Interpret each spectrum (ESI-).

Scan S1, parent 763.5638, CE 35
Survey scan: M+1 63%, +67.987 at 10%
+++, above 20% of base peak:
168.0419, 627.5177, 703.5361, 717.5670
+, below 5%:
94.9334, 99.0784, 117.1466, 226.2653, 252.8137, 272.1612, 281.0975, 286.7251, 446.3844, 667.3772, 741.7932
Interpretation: Best ion formula, uncertain: C40H80N2O9P-. This scan alone may not settle the call. (p = 0.75). Retention 361 s.

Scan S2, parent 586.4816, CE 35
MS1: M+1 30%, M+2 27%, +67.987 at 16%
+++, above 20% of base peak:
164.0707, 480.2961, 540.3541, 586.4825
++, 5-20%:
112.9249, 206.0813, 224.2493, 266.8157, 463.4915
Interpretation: Best ion formula, uncertain: C37H64NO4-. Another ion of the same compound would help confirm this. Retention 369 s.

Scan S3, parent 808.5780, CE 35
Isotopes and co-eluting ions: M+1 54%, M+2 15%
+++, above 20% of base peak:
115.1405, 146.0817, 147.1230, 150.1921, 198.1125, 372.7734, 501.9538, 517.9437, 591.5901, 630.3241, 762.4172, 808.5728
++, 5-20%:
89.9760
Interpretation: Ion formula C42H82NO13-; adduct and structure open. Another ion of the same compound would help confirm this. Much of the strong signal is not assigned to this ion. Retention 368 s.

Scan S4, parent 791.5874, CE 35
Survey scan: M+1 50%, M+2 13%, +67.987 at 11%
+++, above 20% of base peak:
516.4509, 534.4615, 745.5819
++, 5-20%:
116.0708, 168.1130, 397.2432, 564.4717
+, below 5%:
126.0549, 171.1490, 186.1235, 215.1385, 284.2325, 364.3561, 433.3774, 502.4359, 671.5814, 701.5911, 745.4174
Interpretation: Precursor loses CH2O2 to 745.5819. Retention 366 s.

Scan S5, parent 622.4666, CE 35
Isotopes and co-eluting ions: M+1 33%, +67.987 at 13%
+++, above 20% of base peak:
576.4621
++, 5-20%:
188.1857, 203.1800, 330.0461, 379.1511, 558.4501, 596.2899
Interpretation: Fragments: 576.4621 C35H62NO5-, 558.4501 C35H60NO4-, 203.1800 C15H23-. Best ion formula, uncertain: C36H64NO7-. (p = 0.75). Retention 358 s.

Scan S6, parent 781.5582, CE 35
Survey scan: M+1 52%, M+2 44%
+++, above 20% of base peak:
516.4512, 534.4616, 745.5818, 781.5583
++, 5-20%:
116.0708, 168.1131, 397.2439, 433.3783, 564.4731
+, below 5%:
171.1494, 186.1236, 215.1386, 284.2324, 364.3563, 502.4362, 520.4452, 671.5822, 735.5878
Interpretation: Precursor loses HCl to 745.5818. Retention 361 s.

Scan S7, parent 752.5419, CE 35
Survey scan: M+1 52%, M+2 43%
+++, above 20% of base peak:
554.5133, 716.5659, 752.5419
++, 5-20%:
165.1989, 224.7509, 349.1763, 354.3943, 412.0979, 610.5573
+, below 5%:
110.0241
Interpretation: Formula candidates: C40H79ClNO9- (76% of fragment height). Precursor loses HCl to 716.5659. Retention 371 s.

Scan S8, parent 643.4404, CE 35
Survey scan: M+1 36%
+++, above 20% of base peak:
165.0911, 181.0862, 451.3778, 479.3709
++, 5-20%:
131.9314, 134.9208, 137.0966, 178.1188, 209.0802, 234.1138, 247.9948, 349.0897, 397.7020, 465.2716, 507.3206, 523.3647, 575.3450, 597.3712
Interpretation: Peaks explained: 451.3778 C28H51O4-, 181.0862 C10H13O3-. Best ion formula, uncertain: C35H63O10-. (p = 0.61). Retention 358 s.

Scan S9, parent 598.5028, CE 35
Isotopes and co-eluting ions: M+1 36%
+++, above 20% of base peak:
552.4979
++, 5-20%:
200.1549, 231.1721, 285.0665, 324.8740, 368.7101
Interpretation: Best ion formula, uncertain: C35H68NO6-. (p = 0.75). Retention 370 s.

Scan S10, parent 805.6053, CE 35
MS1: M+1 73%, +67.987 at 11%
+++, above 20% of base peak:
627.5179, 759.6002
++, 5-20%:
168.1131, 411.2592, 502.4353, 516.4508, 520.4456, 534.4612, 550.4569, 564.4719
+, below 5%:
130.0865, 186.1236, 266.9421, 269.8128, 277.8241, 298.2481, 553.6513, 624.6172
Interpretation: Main product ions: 759.6002 C44H79N4O6-, 502.4353 C31H56N3O2-. Best ion formula, uncertain: C45H81N4O8-. (p = 0.54). Retention 370 s.

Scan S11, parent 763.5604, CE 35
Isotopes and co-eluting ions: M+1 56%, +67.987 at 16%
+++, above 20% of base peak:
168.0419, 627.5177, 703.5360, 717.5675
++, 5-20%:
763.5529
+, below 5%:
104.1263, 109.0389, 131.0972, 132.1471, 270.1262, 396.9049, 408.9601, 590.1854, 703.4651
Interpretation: Best ion formula, uncertain: C40H80N2O9P-. This scan alone may not settle the call. Retention 368 s.

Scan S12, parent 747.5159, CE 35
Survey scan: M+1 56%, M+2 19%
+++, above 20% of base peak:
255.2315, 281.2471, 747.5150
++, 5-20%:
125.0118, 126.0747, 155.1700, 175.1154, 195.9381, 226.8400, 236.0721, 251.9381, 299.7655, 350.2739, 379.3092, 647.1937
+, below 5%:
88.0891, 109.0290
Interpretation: Main product ions: 281.2471 C18H33O2-, 255.2315 C16H31O2-, 109.0290 C6H5O2-. C40H76O10P-; most likely C40H77O10P as [M-H]-. No structure assigned. (p = 0.74). Retention 362 s.

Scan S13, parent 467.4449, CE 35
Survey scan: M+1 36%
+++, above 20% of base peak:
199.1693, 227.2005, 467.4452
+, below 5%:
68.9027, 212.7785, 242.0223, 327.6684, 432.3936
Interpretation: C30H59O3-; most likely C30H60O3 as [M-H]-. No structure assigned. This scan alone may not settle the call. (p = 0.70). Retention 370 s.

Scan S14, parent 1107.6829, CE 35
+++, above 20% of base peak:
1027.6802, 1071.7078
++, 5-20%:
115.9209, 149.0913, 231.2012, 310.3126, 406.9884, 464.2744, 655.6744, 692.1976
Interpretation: Precursor loses HCl to 1071.7078. Retention 356 s.

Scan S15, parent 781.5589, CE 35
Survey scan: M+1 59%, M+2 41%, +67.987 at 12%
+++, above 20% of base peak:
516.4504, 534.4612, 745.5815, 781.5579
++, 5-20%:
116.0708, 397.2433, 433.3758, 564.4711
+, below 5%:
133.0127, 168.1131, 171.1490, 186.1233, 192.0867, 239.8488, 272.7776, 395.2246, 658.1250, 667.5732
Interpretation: Precursor loses HCl to 745.5815. Retention 370 s.

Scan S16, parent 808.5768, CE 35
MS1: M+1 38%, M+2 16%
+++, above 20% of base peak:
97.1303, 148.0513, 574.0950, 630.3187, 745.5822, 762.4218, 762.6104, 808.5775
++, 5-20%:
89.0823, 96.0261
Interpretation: Best ion formula, uncertain: C42H82NO13-. Another ion of the same compound would help confirm this. Much of the strong signal is not assigned to this ion. Retention 361 s.

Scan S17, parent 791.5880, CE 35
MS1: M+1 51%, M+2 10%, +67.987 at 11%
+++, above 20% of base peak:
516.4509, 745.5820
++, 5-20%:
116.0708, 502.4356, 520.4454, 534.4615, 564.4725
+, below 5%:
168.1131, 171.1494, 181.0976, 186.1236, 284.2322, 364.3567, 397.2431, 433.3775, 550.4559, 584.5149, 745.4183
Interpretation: Precursor loses CH2O2 to 745.5820. Retention 360 s.

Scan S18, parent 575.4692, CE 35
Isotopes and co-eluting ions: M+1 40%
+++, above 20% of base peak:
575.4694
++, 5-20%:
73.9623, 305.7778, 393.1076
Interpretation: Best ion formula, uncertain: C36H63O5-. Another ion of the same compound would help confirm this. Retention 358 s.

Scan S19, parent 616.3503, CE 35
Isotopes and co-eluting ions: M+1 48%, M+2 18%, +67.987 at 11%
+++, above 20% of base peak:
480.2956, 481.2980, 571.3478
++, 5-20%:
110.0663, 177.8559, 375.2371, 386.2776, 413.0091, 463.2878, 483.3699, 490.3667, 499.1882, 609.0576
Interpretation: Formula candidates: C34H50NO9- (75% of fragment height); C31H54NO9S- (75% of fragment height). Retention 370 s.

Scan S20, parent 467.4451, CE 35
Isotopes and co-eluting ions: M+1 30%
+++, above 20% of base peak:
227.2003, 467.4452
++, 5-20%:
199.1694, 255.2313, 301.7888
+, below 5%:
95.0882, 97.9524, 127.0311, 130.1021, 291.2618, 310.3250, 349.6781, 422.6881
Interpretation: Main product ions: 255.2313 C16H31O2-, 227.2003 C14H27O2-, 199.1694 C12H23O2-. C30H59O3-; most likely C30H60O3 as [M-H]-. No structure assigned. Likely class: Fatty Acyls. (p = 0.74). Retention 364 s.
Possible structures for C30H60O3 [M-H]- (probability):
  16-hydroxyhexadecyl tetradecanoate, CCCCCCCCCCCCCC(=O)OCCCCCCCCCCCCCCCCO, p=0.07
  2-hydroxyhexadecyl tetradecanoate, CCCCCCCCCCCCCCC(O)COC(=O)CCCCCCCCCCCCC, p=0.04
  something else, p=0.89

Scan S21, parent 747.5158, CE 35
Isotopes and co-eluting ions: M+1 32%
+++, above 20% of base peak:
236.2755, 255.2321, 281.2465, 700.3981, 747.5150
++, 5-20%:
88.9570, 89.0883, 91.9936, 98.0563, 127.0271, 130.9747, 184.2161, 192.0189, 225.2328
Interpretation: C40H76O10P-; most likely C40H77O10P as [M-H]-. No structure assigned. Retention 368 s.

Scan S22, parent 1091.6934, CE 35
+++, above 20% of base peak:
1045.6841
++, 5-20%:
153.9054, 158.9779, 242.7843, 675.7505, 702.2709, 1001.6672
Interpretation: Best ion formula, uncertain: C57H105O15P2-. (p = 0.55). Retention 357 s.
Possible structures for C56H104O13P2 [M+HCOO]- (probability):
  CCCCCC=CCC=CCC=CCC=CCCCCCCCCCCCCCCCCCCCCCC(=O)OC(COC(=O)CCCCCCCCCCC)COP(=O)(O)OCC(O)COP(=O)(O)O, p=0.10
  CCCCCC=CCC=CCC=CCC=CCCCCCCCCCCCCCCCCCCCC(=O)OC(COC(=O)CCCCCCCCCCCCC)COP(=O)(O)OCC(O)COP(=O)(O)O, p=0.04
  something else, p=0.86

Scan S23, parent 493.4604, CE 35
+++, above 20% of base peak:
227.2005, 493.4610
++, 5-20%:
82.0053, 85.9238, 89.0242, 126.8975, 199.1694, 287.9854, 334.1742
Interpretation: Fragments: 227.2005 C14H27O2-, 199.1694 C12H23O2-, 89.0242 C3H5O3-. Best ion formula, uncertain: C32H61O3-. (p = 0.53) The spectrum may be mixed. Retention 371 s.
Possible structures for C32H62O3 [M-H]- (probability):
  [(Z,12R)-12-hydroxyoctadec-9-enyl] tetradecanoate, CCCCCCCCCCCCCC(=O)OCCCCCCCCC=CCC(O)CCCCCC, p=0.26
  dodecanoyl icosanoate, CCCCCCCCCCCCCCCCCCCC(=O)OC(=O)CCCCCCCCCCC, p=0.08
  14-hydroxytetradecyl (Z)-octadec-9-enoate, CCCCCCCCC=CCCCCCCCC(=O)OCCCCCCCCCCCCCCO, p=0.05
  something else, p=0.61

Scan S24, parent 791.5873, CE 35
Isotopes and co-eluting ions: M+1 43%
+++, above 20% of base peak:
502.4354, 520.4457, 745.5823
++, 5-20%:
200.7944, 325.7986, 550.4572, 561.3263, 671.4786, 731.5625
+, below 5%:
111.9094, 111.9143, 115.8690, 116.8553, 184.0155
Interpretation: Best ion formula, uncertain: C42H84N2O9P-. This scan alone may not settle the call. (p = 0.73). Retention 356 s.

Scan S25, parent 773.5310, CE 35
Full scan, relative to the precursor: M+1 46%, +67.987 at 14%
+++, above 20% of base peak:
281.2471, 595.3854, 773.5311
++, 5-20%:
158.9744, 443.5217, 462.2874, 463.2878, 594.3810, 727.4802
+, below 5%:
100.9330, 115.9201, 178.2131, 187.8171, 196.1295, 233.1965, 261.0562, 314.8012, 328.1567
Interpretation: Best ion formula, uncertain: C42H78O10P-. This scan alone may not settle the call. (p = 0.75). Retention 363 s.

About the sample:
Organism or sample type: Homo sapiens
Acquired on: Obitrap ID-X Tribrid
Run details: method: HILIC, negative ESI, metabolomics; time: 834 days post-mortem; clinical group: deceased body donor; material: tibial bone; decomposition stage: Skeletonised
Dataset: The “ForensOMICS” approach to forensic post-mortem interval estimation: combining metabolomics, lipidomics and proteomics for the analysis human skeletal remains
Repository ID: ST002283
